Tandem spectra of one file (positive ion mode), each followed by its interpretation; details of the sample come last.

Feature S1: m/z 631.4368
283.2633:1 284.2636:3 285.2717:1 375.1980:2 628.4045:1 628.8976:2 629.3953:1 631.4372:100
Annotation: Tentative composition C32H64NaO10+. Another ion of the same compound would help confirm this. RT = 592 s

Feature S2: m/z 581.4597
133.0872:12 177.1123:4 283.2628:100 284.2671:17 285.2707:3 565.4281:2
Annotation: [M+H]+ of C31H64O9; a weak lead is CCCCCCCCCCCCCCCOCCOCCOCCOCCOCCOCCOCCOCCO or something close to it. Confidence 0.56. RT = 594 s.
Assigned peaks: m/z 283.2628 C18H35O2+
Ranked candidates for C31H64O9 [M+H]+: 0.56 CCCCCCCCCCCCCCCOCCOCCOCCOCCOCCOCCOCCOCCO; 0.44 none of these

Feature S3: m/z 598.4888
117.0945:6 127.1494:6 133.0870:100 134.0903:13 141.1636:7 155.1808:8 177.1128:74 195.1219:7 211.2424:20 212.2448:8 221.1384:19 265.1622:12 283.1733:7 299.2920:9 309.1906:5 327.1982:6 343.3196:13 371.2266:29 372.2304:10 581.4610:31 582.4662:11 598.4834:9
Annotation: [M+NH4]+ of C31H64O9; a weak lead is CCCCCCCCCCCCCCCOCCOCCOCCOCCOCCOCCOCCOCCO or something close to it. Class: Organooxygen compounds. Confidence 0.51. RT = 595 s.
Assigned peaks: m/z 127.1494 C9H19+; m/z 141.1636 C10H21+; m/z 155.1808 C11H23+; m/z 195.1219 C8H19O5+; m/z 211.2424 C15H31+; m/z 265.1622 C12H25O6+; m/z 283.1733 C12H27O7+; m/z 299.2920 C19H39O2+; m/z 309.1906 C14H29O7+; m/z 371.2266 C16H35O9+; m/z 581.4610 C31H65O9+; m/z 598.4834 C31H68NO9+ precursor
Ranked candidates for C31H64O9 [M+NH4]+: 0.41 CCCCCCCCCCCCCCCOCCOCCOCCOCCOCCOCCOCCOCCO; 0.59 none of these

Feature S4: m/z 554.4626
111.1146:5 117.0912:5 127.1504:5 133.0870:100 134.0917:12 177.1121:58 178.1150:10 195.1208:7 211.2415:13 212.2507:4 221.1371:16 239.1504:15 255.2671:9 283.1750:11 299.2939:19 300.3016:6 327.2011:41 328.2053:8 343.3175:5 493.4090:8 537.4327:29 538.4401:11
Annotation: [M+NH4]+ of C29H60O8; a weak lead is CCCCCCCCCCCCCCCOCCOCCOCCOCCOCCOCCOCCO or something close to it. Class: Organooxygen compounds. Confidence 0.54. RT = 597 s.
Assigned peaks: m/z 117.0912 C6H13O2+; m/z 195.1208 C8H19O5+; m/z 211.2415 C15H31+; m/z 239.1504 C10H23O6+; m/z 255.2671 C17H35O+; m/z 283.1750 C12H27O7+; m/z 299.2939 C19H39O2+; m/z 327.2011 C14H31O8+; m/z 493.4090 C27H57O7+; m/z 537.4327 C29H61O8+
Ranked candidates for C29H60O8 [M+NH4]+: 0.54 CCCCCCCCCCCCCCCOCCOCCOCCOCCOCCOCCOCCO; 0.46 none of these

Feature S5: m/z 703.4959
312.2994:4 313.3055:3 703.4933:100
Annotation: [M+Na]+ of C36H72O11; a weak lead is CCCCCCCCCCCCCCCCCC(=O)OCCOCCOCCOCCOCCOCCOCCOCCOCCO or something close to it. Class: Fatty Acyls. Another ion of the same compound would help confirm this. Confidence 0.69. RT = 639 s

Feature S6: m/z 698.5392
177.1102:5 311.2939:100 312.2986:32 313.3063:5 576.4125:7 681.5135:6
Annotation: [M+NH4]+ of C36H72O11; a weak lead is CCCCCCCCCCCCCCCCCC(=O)OCCOCCOCCOCCOCCOCCOCCOCCOCCO or something close to it. This scan alone may not settle the call. Confidence 0.62. RT = 639 s.
Assigned peaks: m/z 311.2939 C20H39O2+; m/z 313.3063 C20H41O2+; m/z 681.5135 C36H73O11+
Ranked candidates for C36H72O11 [M+NH4]+: 0.62 CCCCCCCCCCCCCCCCCC(=O)OCCOCCOCCOCCOCCOCCOCCOCCOCCO; 0.38 none of these

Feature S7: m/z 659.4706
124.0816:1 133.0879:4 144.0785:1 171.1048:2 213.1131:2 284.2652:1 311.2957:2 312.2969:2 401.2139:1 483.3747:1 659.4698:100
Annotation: Tentative composition C34H68NaO10+. This scan alone may not settle the call. RT = 641 s

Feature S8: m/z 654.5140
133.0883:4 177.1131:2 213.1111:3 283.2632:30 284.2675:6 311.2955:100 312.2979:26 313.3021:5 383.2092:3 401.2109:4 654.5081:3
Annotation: Likely CCCCCCCCCCCCCCCCCC(=O)OCCOCCOCCOCCOCCOCCOCCOCCO or a close isomer (C34H68O10, [M+NH4]+). Class: Fatty Acyls. Confidence 0.71. RT = 641 s.
Assigned peaks: m/z 283.2632 C18H35O2+; m/z 311.2955 C20H39O2+; m/z 654.5081 C34H72NO10+ precursor
Ranked candidates for C34H68O10 [M+NH4]+: 0.71 CCCCCCCCCCCCCCCCCC(=O)OCCOCCOCCOCCOCCOCCOCCOCCO; 0.29 none of these

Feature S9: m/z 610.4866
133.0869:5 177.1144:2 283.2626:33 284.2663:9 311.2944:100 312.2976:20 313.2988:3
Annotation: [M+NH4]+ of C32H64O9; a weak lead is CCCCCCCCCCCCCCCCCC(=O)OCCOCCOCCOCCOCCOCCOCCO or something close to it. Class: Fatty Acyls. Confidence 0.69. RT = 644 s.
Assigned peaks: m/z 283.2626 C18H35O2+; m/z 311.2944 C20H39O2+
Ranked candidates for C32H64O9 [M+NH4]+: 0.69 CCCCCCCCCCCCCCCCCC(=O)OCCOCCOCCOCCOCCOCCOCCO; 0.03 CCCCCCCCCCCCCCCC(=O)OCCOCCOCCOCCOCCOCCOCCOCC; 0.28 none of these

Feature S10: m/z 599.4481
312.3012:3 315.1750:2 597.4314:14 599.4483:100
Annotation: Ion formula C32H64NaO8+; adduct and structure open. Another ion of the same compound would help confirm this. RT = 693 s

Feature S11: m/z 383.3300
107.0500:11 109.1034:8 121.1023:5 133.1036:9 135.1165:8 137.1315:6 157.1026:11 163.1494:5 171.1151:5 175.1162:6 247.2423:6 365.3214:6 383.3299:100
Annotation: [M+H]+ of C27H42O; best candidate, uncertain: Cholest-4,6-Dien-3-One, CC(C)CCCC(C)C1CCC2C3C=CC4=CC(=O)CCC4(C)C3CCC12C. Class: Steroids and steroid derivatives. Confidence 0.56. RT = 739 s.
Assigned peaks: m/z 107.0500 C7H7O+; m/z 121.1023 C9H13+; m/z 135.1165 C10H15+; m/z 137.1315 C10H17+; m/z 157.1026 C12H13+; m/z 163.1494 C12H19+; m/z 171.1151 C13H15+; m/z 247.2423 C18H31+; m/z 365.3214 C27H41+; m/z 383.3299 C27H43O+ precursor
Ranked candidates for C27H42O [M+H]+: 0.56 Cholest-4,6-Dien-3-One, CC(C)CCCC(C)C1CCC2C3C=CC4=CC(=O)CCC4(C)C3CCC12C; 0.05 3,5-cholestadien-7-one, CC(C)CCCC(C)C1CCC2C3C(=O)C=C4C=CCCC4(C)C3CCC12C; 0.03 C=C1C=CC(O)CC1=CC=C1CCCC2(C)C1CCC2C(C)CCCC(C)C (in silico); 0.36 none of these

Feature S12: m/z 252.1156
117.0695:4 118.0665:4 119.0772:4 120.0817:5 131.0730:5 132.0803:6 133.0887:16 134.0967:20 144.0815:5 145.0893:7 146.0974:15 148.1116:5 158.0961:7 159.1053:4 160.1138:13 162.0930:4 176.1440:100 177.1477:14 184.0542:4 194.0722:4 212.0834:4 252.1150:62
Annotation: Ranked ion formulas (unconfirmed): C12H18N3OS+ 0.34. RT = 852 s

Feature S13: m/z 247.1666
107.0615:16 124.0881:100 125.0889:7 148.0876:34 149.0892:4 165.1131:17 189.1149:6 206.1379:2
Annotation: Tentative composition C12H19N6+. Confidence 0.74. RT = 853 s.
Assigned peaks: m/z 107.0615 C6H7N2+; m/z 124.0881 C6H10N3+; m/z 148.0876 C8H10N3+; m/z 165.1131 C8H13N4+; m/z 189.1149 C10H13N4+

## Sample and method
Source given for the study: Homo sapiens
Instrument: maXis
Health: no asthma
Material: child mattress dust
Project: Mattress Dust
Tags: asthma
